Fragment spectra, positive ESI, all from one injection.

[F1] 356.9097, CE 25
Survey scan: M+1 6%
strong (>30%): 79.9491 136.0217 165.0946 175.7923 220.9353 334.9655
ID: Likely inorganic or metal-containing ion. RT = 1380 s

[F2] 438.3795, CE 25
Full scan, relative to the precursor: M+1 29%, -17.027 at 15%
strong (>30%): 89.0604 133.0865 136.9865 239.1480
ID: Likely formula C23H48O6 ([M+NH4]+, ion C23H52NO6+). A better scan would help confirm this. RT = 1378 s.
Ranked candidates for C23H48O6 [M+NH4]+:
  2-[2-[2-[2-(2-tridecoxyethoxy)ethoxy]ethoxy]ethoxy]ethanol, CCCCCCCCCCCCCOCCOCCOCCOCCOCCO: 34%
  other: 66%

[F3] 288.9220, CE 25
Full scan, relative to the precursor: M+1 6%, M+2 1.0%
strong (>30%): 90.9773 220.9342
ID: Likely inorganic or metal-containing ion. A better scan would help confirm this. RT = 1374 s

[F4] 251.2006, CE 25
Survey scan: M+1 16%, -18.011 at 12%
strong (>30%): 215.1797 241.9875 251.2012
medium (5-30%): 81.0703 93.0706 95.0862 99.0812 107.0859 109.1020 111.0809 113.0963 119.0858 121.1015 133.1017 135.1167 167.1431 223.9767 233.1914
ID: The ion is C16H27O2+. RT = 1377 s.
Assigned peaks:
  251.2012 C16H27O2+ (precursor)
  233.1914 C16H25O+
  215.1797 C16H23+
  167.1431 C11H19O+
  135.1167 C10H15+
  133.1017 C10H13+
  121.1015 C9H13+
  119.0858 C9H11+
  113.0963 C7H13O+
  111.0809 C7H11O+
  109.1020 C8H13+
  107.0859 C8H11+
  99.0812 C6H11O+
  95.0862 C7H11+
  93.0706 C7H9+
  81.0703 C6H9+

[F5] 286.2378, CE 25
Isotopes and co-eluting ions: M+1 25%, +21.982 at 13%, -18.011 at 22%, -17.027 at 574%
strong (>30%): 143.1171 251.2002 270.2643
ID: The ion is C16H32NO3+. A better scan would help confirm this. RT = 1373 s

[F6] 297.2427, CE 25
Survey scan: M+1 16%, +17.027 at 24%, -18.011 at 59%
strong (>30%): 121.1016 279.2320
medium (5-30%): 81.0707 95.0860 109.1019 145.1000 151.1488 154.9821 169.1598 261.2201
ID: The ion is C18H33O3+. RT = 1377 s

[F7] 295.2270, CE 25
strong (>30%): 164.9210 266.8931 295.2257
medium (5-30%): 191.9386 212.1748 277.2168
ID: Tentative composition C18H31O3+. Some main peaks are unassigned, so the spectrum may be mixed. The spectrum may be mixed. RT = 1379 s

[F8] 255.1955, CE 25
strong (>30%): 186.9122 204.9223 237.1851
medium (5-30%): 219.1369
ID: Tentative composition C15H27O3+. Some main peaks are unassigned, so the spectrum may be mixed. The spectrum may be mixed. RT = 1376 s

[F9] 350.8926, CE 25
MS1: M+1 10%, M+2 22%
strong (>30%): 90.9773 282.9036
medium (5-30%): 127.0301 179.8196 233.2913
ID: Likely inorganic or metal-containing ion. RT = 1375 s

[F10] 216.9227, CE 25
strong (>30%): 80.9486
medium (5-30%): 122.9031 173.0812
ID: Reads as salt cluster ion (C2H2O4ClNa4+). A better scan would help confirm this. The spectrum may be mixed. RT = 1378 s

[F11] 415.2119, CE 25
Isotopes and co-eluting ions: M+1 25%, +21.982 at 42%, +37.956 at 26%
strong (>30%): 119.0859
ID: Tentative composition C24H31O6+. RT = 1372 s.
Assigned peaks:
  119.0859 C9H11+
Ranked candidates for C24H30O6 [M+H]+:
  Dimethyldibenzylidene sorbitol, Cc1ccc(C2OC3COC(c4ccc(C)c(C)c4)OC3C(C(O)CO)O2)cc1C: 26%
  CCc1ccc(C2OC3COC(c4ccc(CC)cc4)OC3C(C(O)CO)O2)cc1: 4%
  other: 70%

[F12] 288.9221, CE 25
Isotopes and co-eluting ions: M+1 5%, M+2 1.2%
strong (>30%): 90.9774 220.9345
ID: Likely inorganic or metal-containing ion. RT = 1380 s

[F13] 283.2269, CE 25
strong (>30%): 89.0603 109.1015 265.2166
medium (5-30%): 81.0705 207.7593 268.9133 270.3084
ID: Tentative composition C17H31O3+. The spectrum may be mixed. RT = 1379 s.
Assigned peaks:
  265.2166 C17H29O2+
  109.1015 C8H13+
  81.0705 C6H9+

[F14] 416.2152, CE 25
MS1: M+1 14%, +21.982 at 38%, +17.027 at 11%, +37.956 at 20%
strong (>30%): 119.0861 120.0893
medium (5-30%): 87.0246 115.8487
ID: Tentative composition C24H31O6+. The selected precursor is its M+1 isotope peak. RT = 1376 s

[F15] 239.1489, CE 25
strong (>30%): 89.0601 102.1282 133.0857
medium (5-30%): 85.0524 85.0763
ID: Tentative composition C10H23O6+. Class: Organooxygen compounds. May be an in-source fragment. The spectrum may be mixed. RT = 1371 s.
Assigned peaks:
  133.0857 C6H13O3+
  89.0601 C4H9O2+

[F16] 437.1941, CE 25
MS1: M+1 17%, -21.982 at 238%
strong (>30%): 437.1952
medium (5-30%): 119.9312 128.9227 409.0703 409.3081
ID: Tentative composition C24H30NaO6+. Another ion of the same compound would help confirm this. RT = 1373 s

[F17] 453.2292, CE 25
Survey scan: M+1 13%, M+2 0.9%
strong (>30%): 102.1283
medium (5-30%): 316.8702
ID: Fragments with one fitting formula: 102.1283 C6H16N+. RT = 1374 s

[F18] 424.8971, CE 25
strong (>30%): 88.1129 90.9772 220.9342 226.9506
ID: Likely inorganic or metal-containing ion. The spectrum may be mixed. RT = 1378 s

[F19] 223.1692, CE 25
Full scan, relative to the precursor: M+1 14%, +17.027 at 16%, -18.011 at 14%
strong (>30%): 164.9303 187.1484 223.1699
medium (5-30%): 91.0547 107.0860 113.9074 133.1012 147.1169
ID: Tentative composition C14H23O2+. RT = 1376 s.
Assigned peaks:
  223.1699 C14H23O2+ (precursor)
  187.1484 C14H19+
  147.1169 C11H15+
  133.1012 C10H13+
  107.0860 C8H11+
  91.0547 C7H7+
Ranked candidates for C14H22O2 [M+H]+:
  CC1(O)CCC2C(=O)CCC3C(C21)C3(C)C: 11%
  CC1(O)CCC2CCC(=O)C3C(C21)C3(C)C: 6%
  CC(=O)CC1(C)CC2CC1C1CC(O)CC21: 5%
  other: 78%

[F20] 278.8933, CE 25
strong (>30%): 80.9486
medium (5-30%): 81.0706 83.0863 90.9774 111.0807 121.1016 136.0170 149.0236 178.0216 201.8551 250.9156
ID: Likely inorganic or metal-containing ion. The spectrum may be mixed. RT = 1378 s

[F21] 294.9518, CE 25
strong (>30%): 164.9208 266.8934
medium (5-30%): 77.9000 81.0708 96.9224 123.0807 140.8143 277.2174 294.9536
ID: Likely inorganic or metal-containing ion. The spectrum may be mixed. RT = 1376 s

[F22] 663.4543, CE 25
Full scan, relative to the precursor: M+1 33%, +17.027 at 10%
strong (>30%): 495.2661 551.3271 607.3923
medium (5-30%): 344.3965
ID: [M+H]+ of C42H63O4P, probably Tris(2,4-di-tert-butylphenyl)phosphate, CC(C)(C)c1ccc(OP(=O)(Oc2ccc(C(C)(C)C)cc2C(C)(C)C)Oc2ccc(C(C)(C)C)cc2C(C)(C)C)c(C(C)(C)C)c1. RT = 1374 s

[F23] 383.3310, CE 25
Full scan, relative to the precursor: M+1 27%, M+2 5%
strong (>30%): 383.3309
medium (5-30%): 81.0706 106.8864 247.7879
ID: Tentative composition C27H43O+. RT = 1378 s

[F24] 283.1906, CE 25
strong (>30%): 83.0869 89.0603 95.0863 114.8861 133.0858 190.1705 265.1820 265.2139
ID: Tentative composition C16H27O4+. A better scan would help confirm this. The spectrum may be mixed. RT = 1379 s.
Assigned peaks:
  265.1820 C16H25O3+
  95.0863 C7H11+
  83.0869 C6H11+

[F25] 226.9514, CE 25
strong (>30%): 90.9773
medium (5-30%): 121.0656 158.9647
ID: Reads as salt cluster ion (C3HO4F3Na3+). RT = 1372 s

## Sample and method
Species: Homo sapiens
Mass spectrometer: Thermo Q Exactive Orbitrap
Medium: DMEM with 10% fetal bovine serum
Material: renal cancer cells
Method: positive ion mode
Genotype: STBD1 knockdown (shSTBD1)
Strain: RCC4
Extract: methanol-chloroform lipid extraction
Project: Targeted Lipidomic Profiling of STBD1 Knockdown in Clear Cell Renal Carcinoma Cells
